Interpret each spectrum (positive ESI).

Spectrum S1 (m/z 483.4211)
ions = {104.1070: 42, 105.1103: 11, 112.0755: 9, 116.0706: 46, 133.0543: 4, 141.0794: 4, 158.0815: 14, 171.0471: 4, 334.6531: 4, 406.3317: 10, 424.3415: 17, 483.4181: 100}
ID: By mass alone: 158.0815 C7H12NO3+, 116.0706 C5H10NO2+, 104.1070 C5H14NO+. Commonly read as 104.1070 (choline), though other structures fit. No formula scored well. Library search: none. Retention time: 5.1 min.

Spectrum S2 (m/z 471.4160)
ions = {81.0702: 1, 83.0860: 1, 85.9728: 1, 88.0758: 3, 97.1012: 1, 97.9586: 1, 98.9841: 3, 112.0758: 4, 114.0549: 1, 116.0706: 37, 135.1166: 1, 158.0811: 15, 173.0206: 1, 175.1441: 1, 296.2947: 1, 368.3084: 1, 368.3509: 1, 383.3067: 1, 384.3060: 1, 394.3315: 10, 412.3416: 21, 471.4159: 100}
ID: Losses from the precursor: C3H9N to 412.3416. By mass alone: 158.0811 C7H12NO3+, 116.0706 C5H10NO2+, 112.0758 C6H10NO+, 88.0758 C4H10NO+. Ranked ion formulas (unconfirmed): C27H55N2O4+, score 0.45. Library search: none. Retention time: 5.1 min.

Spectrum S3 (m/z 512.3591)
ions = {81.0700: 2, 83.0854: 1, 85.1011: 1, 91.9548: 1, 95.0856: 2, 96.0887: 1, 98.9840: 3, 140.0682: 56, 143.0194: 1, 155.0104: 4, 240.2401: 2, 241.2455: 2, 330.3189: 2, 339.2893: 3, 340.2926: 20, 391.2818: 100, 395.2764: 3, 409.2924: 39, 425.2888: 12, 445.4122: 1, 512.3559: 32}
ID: Ion formula probably C26H51NNaO7+. This ion alone may not settle the call. Retention time: 5.1 min.

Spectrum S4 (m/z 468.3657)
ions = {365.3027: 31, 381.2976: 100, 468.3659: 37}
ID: Ion formula probably C25H51NNaO5+. A better scan would help confirm this. Retention time: 5.1 min.

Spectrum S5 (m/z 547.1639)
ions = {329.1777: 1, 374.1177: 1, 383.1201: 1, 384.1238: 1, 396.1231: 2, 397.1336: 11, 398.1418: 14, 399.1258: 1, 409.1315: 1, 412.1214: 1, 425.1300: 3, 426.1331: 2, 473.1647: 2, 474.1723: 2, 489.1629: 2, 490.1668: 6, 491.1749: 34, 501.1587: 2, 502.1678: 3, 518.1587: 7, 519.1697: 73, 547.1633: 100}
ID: Losses from the precursor: CO to 519.1697. Ranked ion formulas (unconfirmed): C21H32NaO15+, score 0.14. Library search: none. Retention time: 5.2 min.

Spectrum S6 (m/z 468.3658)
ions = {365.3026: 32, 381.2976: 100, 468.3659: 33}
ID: Ion formula probably C25H51NNaO5+. A better scan would help confirm this. Retention time: 5.2 min.

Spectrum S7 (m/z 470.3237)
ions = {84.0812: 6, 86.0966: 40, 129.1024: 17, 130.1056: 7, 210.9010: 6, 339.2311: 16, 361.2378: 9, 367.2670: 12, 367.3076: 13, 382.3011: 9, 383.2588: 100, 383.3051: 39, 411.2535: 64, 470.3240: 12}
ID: Ion formula probably C22H49NO7P+. This ion alone may not settle the call. Retention time: 5.2 min.

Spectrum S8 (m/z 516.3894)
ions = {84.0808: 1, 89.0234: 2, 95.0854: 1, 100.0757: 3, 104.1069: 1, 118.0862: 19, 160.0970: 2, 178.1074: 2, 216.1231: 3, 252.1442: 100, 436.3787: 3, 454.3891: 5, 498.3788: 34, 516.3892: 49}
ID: Losses from the precursor: H2O to 498.3788. Tentatively LDGCC 18:1, CCCCCCCCC=CCCCCCCCC(=O)OCC(O)COC(OCC[N+](C)(C)C)C(=O)[O-] or a related isomer (C28H53NO7, [M+H]+). Retention time: 5.3 min.
Ranked candidates for C28H53NO7 [M+H]+: LDGCC 18:1, CCCCCCCCC=CCCCCCCCC(=O)OCC(O)COC(OCC[N+](C)(C)C)C(=O)[O-], p=0.28; none of these, p=0.72

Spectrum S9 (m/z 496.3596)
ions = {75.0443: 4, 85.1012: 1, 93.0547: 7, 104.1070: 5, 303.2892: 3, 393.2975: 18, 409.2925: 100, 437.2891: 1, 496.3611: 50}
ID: Ion formula probably C26H51NNaO6+. A better scan would help confirm this. Retention time: 5.3 min.

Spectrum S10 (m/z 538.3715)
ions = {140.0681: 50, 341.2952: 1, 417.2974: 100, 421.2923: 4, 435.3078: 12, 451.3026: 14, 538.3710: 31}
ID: Ion formula probably C28H53NNaO7+. A better scan would help confirm this. Retention time: 5.4 min.

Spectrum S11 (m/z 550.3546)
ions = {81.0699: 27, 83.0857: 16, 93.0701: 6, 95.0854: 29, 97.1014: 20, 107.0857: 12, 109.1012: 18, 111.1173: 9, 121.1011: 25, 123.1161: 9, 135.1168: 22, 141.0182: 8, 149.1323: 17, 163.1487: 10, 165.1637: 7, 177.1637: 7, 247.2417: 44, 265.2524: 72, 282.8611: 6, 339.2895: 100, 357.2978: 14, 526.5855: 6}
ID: By mass alone: 135.1168 C10H15+, 121.1011 C9H13+, 97.1014 C7H13+, 95.0854 C7H11+, 81.0699 C6H9+. Ranked ion formulas (unconfirmed): C34H48NO5+, score 0.24. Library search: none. Retention time: 5.4 min.

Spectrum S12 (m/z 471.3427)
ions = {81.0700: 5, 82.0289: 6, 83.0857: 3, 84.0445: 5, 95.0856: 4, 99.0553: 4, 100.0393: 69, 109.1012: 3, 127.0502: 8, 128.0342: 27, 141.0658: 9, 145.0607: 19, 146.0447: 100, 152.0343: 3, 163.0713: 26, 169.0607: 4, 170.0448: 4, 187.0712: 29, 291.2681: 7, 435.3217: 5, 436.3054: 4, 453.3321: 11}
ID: Losses from the precursor: H2O to 453.3321. Likely formula C25H46N2O6 ([M+H]+, ion C25H47N2O6+). Class: Carboxylic acids and derivatives. Retention time: 5.4 min.

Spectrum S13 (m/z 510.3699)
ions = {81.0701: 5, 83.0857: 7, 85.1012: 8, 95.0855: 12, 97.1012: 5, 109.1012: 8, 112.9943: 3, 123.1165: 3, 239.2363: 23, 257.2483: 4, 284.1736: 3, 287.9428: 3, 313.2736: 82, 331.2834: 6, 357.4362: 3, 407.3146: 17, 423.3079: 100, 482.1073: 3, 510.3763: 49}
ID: By mass alone: 109.1012 C8H13+, 95.0855 C7H11+, 85.1012 C6H13+, 83.0857 C6H11+. No formula scored well. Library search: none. Retention time: 5.4 min.

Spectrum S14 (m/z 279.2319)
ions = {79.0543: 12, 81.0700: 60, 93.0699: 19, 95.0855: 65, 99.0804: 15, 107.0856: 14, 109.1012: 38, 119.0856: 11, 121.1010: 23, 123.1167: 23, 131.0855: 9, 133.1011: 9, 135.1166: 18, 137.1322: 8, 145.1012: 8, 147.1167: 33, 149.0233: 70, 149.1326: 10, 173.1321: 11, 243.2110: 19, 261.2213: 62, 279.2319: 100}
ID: Losses from the precursor: H2O to 261.2213, 2 H2O to 243.2110. The ion is C18H31O2+. Class: Fatty Acyls. Retention time: 5.4 min.

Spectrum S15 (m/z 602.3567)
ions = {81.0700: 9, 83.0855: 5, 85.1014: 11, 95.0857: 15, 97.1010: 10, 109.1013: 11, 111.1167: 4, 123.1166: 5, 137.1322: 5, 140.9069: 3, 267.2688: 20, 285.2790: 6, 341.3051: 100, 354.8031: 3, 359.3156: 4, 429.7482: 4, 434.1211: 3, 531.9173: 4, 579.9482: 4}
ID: A weak lead: SQMG 18:0, C27H52O11S, [M+NH4]+. Retention time: 5.5 min.

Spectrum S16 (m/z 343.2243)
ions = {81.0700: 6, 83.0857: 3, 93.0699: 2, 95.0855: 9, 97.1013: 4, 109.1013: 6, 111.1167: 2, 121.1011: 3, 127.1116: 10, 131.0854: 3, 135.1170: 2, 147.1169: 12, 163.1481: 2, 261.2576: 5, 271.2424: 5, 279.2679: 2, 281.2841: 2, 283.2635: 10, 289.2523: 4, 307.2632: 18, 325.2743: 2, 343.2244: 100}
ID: Likely formula C20H32O3 ([M+Na]+, ion C20H32NaO3+). This ion alone may not settle the call. Retention time: 5.5 min.

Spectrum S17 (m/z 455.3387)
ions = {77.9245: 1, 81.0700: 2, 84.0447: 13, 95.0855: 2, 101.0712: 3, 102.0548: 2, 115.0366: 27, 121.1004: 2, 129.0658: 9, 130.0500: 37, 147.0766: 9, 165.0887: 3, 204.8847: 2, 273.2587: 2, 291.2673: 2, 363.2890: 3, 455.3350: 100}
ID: By mass alone: 147.0766 C5H11N2O3+, 130.0500 C5H8NO3+, 129.0658 C5H9N2O2+, 101.0712 C4H9N2O+, 84.0447 C4H6NO+. Commonly read as 84.0447 (glutamate or glutamine fragment), though other structures fit. No formula scored well. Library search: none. Retention time: 5.7 min.

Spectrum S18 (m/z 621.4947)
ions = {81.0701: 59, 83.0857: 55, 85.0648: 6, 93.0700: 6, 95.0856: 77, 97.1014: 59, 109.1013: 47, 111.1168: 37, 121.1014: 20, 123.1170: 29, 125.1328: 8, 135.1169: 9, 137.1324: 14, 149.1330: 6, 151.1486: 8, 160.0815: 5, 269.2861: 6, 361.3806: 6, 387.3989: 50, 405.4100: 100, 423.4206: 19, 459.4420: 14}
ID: Losses from the precursor: C6H10O5 to 459.4420. The ion is C34H69O9+. Class: Fatty Acyls. Retention time: 5.7 min.

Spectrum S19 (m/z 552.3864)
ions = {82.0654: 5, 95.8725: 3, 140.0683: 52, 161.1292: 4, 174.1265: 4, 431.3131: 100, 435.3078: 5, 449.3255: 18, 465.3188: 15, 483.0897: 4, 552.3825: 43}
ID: Ion formula probably C29H55NNaO7+. Retention time: 5.7 min.

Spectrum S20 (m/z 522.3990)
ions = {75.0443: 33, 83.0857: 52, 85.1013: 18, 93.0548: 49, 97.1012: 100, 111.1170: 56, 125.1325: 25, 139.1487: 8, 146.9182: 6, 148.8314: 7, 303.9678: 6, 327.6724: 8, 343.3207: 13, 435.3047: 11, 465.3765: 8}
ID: A weak lead: MGMG O-18:1, C27H52O8, [M+NH4]+. Retention time: 5.7 min.

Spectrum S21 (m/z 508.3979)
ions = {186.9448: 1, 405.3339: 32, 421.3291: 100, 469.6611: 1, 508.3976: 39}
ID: Ion formula probably C28H55NNaO5+. Retention time: 5.7 min.

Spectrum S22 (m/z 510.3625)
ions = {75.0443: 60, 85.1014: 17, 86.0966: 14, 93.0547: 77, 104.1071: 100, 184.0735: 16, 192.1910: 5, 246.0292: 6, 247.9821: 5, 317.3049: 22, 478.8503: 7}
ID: Ion formula probably C25H52NO9+. Retention time: 5.8 min.

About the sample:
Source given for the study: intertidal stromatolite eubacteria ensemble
Instrument: Q Exactive
Preparation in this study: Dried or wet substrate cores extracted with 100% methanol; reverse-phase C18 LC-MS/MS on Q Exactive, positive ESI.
This injection: material: stromatolite substrate core; core depth: top; time: day 2; extract: methanol (100%); method: C18 reverse phase, positive ESI, Q Exactive; setting: Middle of pool
Title: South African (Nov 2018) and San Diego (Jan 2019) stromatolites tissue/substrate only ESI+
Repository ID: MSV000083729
